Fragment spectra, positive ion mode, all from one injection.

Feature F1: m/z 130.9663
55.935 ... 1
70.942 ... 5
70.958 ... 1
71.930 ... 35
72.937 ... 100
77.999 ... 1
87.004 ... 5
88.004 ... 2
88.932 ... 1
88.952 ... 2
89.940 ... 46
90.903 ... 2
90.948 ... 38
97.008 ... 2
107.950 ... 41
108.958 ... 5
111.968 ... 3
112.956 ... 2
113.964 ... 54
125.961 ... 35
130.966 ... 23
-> Reads as inorganic or metal-containing ion. Eluted at 2 s.

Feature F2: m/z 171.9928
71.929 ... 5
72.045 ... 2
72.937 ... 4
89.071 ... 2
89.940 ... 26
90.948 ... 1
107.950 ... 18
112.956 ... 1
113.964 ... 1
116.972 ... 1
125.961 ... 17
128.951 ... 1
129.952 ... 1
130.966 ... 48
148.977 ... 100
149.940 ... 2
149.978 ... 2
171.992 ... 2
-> Reads as inorganic or metal-containing ion. Eluted at 3 s.

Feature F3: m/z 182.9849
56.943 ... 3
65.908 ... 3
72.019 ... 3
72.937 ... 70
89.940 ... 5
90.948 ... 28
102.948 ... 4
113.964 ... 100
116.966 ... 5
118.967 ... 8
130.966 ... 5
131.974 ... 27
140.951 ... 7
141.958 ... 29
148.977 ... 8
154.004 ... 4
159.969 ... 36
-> Reads as inorganic or metal-containing ion. Eluted at 3 s.

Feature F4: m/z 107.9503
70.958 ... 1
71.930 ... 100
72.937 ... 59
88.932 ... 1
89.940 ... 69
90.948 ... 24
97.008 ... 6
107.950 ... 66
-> Reads as inorganic or metal-containing ion. Eluted at 3 s.

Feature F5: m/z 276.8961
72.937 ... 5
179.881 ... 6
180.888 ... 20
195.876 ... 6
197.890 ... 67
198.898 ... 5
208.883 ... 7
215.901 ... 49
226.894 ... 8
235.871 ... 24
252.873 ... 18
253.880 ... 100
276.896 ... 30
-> Reads as inorganic or metal-containing ion. Eluted at 4 s.

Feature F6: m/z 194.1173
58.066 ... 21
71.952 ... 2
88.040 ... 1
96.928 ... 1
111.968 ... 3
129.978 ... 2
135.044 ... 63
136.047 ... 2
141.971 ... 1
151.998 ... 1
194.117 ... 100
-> [M]+ of C11H16NO2; best candidate, uncertain: (4-carboxyphenyl)methyl-trimethylazanium, C[N+](C)(C)Cc1ccc(C(=O)O)cc1. Eluted at 4 s.
Peaks:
- 194.117 = C11H16NO2+ (precursor)
- 135.044 = C8H7O2+ (C3H9N lost)
- 58.066 = C3H8N+ (C8H8O2 lost)
Candidates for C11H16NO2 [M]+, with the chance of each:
- (4-carboxyphenyl)methyl-trimethylazanium, C[N+](C)(C)Cc1ccc(C(=O)O)cc1 (58%)
- (3-carboxyphenyl)methyl-trimethylazanium, C[N+](C)(C)Cc1cccc(C(=O)O)c1 (6%)
- something else (36%)

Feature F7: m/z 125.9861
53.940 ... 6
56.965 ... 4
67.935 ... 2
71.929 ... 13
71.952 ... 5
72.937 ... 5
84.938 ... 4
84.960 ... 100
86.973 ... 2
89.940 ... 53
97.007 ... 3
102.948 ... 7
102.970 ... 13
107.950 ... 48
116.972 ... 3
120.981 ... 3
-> Reads as inorganic or metal-containing ion. Eluted at 4 s.

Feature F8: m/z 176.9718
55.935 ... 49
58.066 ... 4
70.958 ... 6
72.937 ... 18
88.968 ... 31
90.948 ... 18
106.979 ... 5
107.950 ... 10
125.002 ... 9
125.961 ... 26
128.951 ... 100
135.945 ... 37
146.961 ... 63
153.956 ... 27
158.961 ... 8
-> Reads as inorganic or metal-containing ion. Eluted at 4 s.

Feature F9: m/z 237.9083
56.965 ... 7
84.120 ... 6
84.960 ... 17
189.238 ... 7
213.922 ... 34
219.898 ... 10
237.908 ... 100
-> Reads as inorganic or metal-containing ion. A better scan would help confirm this. Eluted at 5 s.

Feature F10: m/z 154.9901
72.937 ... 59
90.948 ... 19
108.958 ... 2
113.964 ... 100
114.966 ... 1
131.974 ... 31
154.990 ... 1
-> Reads as inorganic or metal-containing ion. Eluted at 5 s.

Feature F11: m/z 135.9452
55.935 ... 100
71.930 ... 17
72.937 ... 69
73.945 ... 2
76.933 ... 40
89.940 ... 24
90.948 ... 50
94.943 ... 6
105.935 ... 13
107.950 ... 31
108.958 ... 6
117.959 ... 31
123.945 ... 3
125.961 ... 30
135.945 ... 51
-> Reads as inorganic or metal-containing ion. Eluted at 6 s.

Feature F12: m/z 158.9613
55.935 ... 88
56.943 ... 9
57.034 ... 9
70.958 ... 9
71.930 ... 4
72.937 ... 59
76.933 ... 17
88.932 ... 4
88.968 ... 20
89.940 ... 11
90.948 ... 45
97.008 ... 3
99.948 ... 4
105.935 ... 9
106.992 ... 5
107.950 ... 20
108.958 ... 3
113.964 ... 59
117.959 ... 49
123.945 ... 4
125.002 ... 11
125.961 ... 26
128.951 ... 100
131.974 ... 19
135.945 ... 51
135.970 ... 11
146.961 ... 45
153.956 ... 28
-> Reads as inorganic or metal-containing ion. Eluted at 7 s.

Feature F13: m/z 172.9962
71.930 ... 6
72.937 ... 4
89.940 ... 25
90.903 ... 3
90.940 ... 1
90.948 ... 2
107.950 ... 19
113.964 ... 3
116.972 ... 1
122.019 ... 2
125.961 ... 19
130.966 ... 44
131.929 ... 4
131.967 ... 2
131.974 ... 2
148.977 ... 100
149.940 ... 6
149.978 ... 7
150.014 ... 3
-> Reads as inorganic or metal-containing ion. Eluted at 7 s.

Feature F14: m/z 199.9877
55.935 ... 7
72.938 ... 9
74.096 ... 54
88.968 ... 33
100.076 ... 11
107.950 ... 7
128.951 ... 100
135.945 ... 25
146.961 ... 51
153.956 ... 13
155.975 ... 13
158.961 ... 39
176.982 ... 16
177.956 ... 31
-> Reads as inorganic or metal-containing ion. Eluted at 8 s.

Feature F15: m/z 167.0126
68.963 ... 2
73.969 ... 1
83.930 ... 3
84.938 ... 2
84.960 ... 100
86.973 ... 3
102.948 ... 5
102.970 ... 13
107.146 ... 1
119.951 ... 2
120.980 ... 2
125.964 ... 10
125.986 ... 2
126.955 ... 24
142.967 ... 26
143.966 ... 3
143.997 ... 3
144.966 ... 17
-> Reads as inorganic or metal-containing ion. Eluted at 9 s.

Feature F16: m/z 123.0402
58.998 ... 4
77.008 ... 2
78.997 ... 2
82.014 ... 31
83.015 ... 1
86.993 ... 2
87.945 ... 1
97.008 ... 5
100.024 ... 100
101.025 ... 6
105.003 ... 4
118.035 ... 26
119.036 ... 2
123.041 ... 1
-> Likely magnesium adduct ion: MgC4H7N2O+. Eluted at 13 s.

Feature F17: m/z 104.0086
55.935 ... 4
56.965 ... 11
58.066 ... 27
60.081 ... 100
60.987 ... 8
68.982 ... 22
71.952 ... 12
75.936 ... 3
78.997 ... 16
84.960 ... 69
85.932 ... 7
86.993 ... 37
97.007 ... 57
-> No confident formula. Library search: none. Eluted at 13 s.

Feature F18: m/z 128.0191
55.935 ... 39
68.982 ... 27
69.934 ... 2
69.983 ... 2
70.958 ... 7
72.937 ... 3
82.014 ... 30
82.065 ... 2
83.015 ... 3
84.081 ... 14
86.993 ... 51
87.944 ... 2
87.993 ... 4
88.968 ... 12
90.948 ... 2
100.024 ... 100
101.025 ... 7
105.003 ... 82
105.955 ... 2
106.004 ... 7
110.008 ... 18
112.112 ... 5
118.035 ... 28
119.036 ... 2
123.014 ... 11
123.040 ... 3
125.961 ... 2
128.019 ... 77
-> Likely magnesium adduct ion: MgC3H6NO3+. Eluted at 13 s.

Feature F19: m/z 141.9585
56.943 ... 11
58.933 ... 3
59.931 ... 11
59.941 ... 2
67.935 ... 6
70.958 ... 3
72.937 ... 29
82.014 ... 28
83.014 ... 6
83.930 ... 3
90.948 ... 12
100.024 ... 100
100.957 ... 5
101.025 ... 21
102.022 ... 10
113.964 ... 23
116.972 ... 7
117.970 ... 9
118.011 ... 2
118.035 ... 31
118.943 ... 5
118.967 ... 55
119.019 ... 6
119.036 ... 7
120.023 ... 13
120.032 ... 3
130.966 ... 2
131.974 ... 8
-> Reads as inorganic or metal-containing ion. Eluted at 14 s.

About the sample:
Organism or sample type: Mus musculus
MS platform: Q Exactive
This injection: method: C18 reverse phase, positive ESI, Q Exactive; extract: methanol-water (1:1); sex: female
Study: ABX 3D Mouse Plates 17-21
Tags: Antibiotics, mouse models
